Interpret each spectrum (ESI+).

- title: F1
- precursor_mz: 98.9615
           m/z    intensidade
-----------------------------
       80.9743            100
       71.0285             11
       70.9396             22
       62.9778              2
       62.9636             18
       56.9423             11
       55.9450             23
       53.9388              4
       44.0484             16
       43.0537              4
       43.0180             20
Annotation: Reads as inorganic or metal-containing ion.

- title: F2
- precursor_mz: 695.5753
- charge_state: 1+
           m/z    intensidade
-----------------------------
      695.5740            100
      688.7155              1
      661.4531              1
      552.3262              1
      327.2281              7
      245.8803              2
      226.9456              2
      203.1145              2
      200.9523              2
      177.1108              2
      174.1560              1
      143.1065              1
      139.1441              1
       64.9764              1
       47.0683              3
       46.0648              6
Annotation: By mass alone: 143.1065 C8H15O2+, 46.0648 C2H8N+.

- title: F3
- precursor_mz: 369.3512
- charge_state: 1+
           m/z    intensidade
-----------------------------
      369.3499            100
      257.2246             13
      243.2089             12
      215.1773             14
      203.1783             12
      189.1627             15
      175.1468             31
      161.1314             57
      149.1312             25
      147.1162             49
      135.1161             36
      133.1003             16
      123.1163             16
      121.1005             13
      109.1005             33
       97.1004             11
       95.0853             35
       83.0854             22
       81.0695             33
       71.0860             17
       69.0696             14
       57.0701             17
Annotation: Tentatively 5-beta-cholestan-3-beta,6-beta-diol, CC(C)CCCC(C)C1CCC2C3CC(O)C4CC(O)CCC4(C)C3CCC12C or a related isomer (C27H48O2, [M+H-2H2O]+). Likely class: Steroids and steroid derivatives.
Fragment ions: 57.0701 = C4H9+; 69.0696 = C5H9+; 71.0860 = C5H11+; 81.0695 = C6H9+; 83.0854 = C6H11+; 95.0853 = C7H11+; 97.1004 = C7H13+; 109.1005 = C8H13+; 121.1005 = C9H13+; 123.1163 = C9H15+; 133.1003 = C10H13+; 135.1161 = C10H15+; 147.1162 = C11H15+; 149.1312 = C11H17+; 161.1314 = C12H17+; 175.1468 = C13H19+; 189.1627 = C14H21+; 203.1783 = C15H23+; 257.2246 = C19H29+; 369.3499 = C27H45+ (precursor)
Ranked candidates: Cholesterol, CC(C)CCCC(C)C1CCC2C3CC=C4CC(O)CCC4(C)C3CCC12C as [M+H-H2O]+ (0.30); 5-beta-cholestan-3-beta,6-beta-diol, CC(C)CCCC(C)C1CCC2C3CC(O)C4CC(O)CCC4(C)C3CCC12C as [M+H-2H2O]+ (0.05); other (0.65)

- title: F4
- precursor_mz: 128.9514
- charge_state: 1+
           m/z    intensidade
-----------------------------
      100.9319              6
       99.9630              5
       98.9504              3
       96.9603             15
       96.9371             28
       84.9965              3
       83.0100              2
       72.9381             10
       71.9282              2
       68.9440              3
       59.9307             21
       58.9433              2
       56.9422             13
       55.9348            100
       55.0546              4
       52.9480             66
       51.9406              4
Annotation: Reads as inorganic or metal-containing ion.

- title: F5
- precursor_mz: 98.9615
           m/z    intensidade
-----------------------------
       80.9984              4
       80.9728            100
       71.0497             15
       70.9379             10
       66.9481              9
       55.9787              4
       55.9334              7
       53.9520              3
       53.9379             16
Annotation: Reads as inorganic or metal-containing ion.

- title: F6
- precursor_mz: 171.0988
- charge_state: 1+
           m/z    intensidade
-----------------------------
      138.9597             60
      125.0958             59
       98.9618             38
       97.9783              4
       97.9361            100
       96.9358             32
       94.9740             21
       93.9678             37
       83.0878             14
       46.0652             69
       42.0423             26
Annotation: By mass alone: 46.0652 C2H8N+.

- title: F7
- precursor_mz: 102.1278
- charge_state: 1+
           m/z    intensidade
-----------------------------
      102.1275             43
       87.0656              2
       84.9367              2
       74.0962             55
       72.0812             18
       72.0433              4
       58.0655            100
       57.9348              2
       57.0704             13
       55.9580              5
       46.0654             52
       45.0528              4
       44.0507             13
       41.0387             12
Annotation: [M+H]+ of C6H15N, probably Triethylamine, CCN(CC)CC. Likely class: Organonitrogen compounds.
Fragment ions: 41.0387 = C3H5+ (loss of C3H11N); 46.0654 = C2H8N+ (loss of C4H8); 57.0704 = C4H9+ (loss of C2H7N); 58.0655 = C3H8N+ (loss of C3H8); 72.0812 = C4H10N+ (loss of C2H6); 74.0962 = C4H12N+ (loss of C2H4); 102.1275 = C6H16N+ (precursor)
Ranked candidates for C6H15N [M+H]+: Triethylamine, CCN(CC)CC (0.80); other (0.20)

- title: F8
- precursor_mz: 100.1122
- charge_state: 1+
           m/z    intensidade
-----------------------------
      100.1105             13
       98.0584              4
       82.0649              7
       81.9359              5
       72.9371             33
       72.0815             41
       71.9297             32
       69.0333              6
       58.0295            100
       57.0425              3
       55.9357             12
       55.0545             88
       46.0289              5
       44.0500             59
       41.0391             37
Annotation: Tentative composition C6H14N+. This spectrum alone may not be enough to confirm it.
Fragment ions: 41.0391 = C3H5+ (loss of C3H9N); 44.0500 = C2H6N+ (loss of C4H8); 55.0545 = C4H7+ (loss of C2H7N); 72.0815 = C4H10N+ (loss of C2H4)
Ranked candidates for C6H13N [M+H]+: CC1CCCCN1 (0.09); Cyclohexylamine, NC1CCCCC1 (0.05); other (0.86)

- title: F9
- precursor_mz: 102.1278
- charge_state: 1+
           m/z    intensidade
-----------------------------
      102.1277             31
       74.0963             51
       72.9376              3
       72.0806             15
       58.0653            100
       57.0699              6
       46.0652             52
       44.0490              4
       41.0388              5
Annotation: [M+H]+ of C6H15N, probably Triethylamine, CCN(CC)CC. Likely class: Organonitrogen compounds.
Fragment ions: 41.0388 = C3H5+ (loss of C3H11N); 46.0652 = C2H8N+ (loss of C4H8); 57.0699 = C4H9+ (loss of C2H7N); 58.0653 = C3H8N+ (loss of C3H8); 72.0806 = C4H10N+ (loss of C2H6); 74.0963 = C4H12N+ (loss of C2H4); 102.1277 = C6H16N+ (precursor)
Ranked candidates for C6H15N [M+H]+: Triethylamine, CCN(CC)CC (0.80); other (0.20)

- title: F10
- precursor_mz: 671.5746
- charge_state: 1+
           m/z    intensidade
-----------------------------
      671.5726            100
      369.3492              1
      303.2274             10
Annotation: A weak lead: CE 18:2, C45H76O2, [M+Na]+.
Fragment ions: 303.2274 = C18H32NaO2+; 671.5726 = C45H76NaO2+ (precursor)

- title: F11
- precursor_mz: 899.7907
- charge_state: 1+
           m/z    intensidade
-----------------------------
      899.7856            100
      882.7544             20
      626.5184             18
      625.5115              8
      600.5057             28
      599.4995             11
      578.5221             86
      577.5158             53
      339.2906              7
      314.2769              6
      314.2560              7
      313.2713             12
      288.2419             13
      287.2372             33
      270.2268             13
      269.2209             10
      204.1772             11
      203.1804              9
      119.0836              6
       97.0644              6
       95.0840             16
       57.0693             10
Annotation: By mass alone: 97.0644 C6H9O+, 57.0693 C4H9+.

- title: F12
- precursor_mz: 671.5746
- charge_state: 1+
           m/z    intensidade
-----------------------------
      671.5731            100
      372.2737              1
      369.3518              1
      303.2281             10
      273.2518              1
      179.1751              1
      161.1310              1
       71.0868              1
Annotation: A weak lead: CE 18:2, C45H76O2, [M+Na]+.
Fragment ions: 303.2281 = C18H32NaO2+; 369.3518 = C27H45+; 671.5731 = C45H76NaO2+ (precursor)

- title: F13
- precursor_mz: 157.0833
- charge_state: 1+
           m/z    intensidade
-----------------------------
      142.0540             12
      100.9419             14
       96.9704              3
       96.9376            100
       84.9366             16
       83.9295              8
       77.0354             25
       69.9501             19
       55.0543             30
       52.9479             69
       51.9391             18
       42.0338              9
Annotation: Reads as inorganic or metal-containing ion.

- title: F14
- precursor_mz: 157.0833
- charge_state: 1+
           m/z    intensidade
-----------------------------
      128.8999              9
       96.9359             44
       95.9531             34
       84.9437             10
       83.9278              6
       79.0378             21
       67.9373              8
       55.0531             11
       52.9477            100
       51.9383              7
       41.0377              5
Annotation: Reads as inorganic or metal-containing ion.

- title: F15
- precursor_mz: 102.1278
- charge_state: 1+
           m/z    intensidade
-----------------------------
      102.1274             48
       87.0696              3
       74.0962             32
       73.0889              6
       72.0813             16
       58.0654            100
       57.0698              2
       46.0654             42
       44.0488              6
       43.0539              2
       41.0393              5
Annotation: [M+H]+ of C6H15N, probably Triethylamine, CCN(CC)CC. Likely class: Organonitrogen compounds.
Fragment ions: 41.0393 = C3H5+ (loss of C3H11N); 44.0488 = C2H6N+ (loss of C4H10); 46.0654 = C2H8N+ (loss of C4H8); 58.0654 = C3H8N+ (loss of C3H8); 72.0813 = C4H10N+ (loss of C2H6); 74.0962 = C4H12N+ (loss of C2H4); 102.1274 = C6H16N+ (precursor)
Ranked candidates for C6H15N [M+H]+: Triethylamine, CCN(CC)CC (0.80); other (0.20)

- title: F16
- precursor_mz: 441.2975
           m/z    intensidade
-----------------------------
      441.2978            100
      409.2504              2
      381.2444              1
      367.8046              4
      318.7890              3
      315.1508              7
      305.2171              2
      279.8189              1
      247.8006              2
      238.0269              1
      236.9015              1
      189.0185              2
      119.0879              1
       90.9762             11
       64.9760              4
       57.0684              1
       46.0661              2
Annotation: Tentative composition C26H42NaO4+.

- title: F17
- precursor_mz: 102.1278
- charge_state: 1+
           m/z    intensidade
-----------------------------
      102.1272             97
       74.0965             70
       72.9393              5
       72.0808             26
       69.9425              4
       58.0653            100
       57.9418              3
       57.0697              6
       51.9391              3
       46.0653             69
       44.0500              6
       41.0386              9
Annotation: [M+H]+ of C6H15N, probably Triethylamine, CCN(CC)CC. Likely class: Organonitrogen compounds.
Fragment ions: 41.0386 = C3H5+ (loss of C3H11N); 44.0500 = C2H6N+ (loss of C4H10); 46.0653 = C2H8N+ (loss of C4H8); 57.0697 = C4H9+ (loss of C2H7N); 58.0653 = C3H8N+ (loss of C3H8); 72.0808 = C4H10N+ (loss of C2H6); 74.0965 = C4H12N+ (loss of C2H4); 102.1272 = C6H16N+ (precursor)
Ranked candidates for C6H15N [M+H]+: Triethylamine, CCN(CC)CC (0.80); other (0.20)

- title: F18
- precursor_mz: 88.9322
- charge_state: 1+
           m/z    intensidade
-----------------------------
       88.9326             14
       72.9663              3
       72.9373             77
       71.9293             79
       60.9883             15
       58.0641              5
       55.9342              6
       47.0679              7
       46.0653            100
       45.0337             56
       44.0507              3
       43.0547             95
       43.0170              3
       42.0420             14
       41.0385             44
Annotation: Likely iron adduct ion: FeHO2+.

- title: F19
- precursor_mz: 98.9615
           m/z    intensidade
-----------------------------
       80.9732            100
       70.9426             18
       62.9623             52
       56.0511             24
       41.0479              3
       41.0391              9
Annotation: Reads as inorganic or metal-containing ion.

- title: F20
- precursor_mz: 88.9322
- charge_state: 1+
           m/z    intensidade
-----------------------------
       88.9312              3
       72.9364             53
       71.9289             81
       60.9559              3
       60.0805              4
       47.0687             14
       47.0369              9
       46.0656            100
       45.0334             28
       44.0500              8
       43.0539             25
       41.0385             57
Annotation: Likely iron adduct ion: FeHO2+.

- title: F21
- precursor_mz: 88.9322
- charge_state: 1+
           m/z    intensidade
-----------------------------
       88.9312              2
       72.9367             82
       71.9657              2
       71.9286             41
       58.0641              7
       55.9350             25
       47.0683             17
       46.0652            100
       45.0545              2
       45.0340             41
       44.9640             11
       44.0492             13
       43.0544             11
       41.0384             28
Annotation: Likely iron adduct ion: FeHO2+.

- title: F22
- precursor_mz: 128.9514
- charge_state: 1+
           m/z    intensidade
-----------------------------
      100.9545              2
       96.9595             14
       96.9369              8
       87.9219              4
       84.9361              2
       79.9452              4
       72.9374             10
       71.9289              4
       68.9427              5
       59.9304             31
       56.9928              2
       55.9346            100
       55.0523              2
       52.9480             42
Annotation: Reads as inorganic or metal-containing ion.

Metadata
Source: Homo sapiens
Instrument: 6545 Q-TOF LC/MS
Project: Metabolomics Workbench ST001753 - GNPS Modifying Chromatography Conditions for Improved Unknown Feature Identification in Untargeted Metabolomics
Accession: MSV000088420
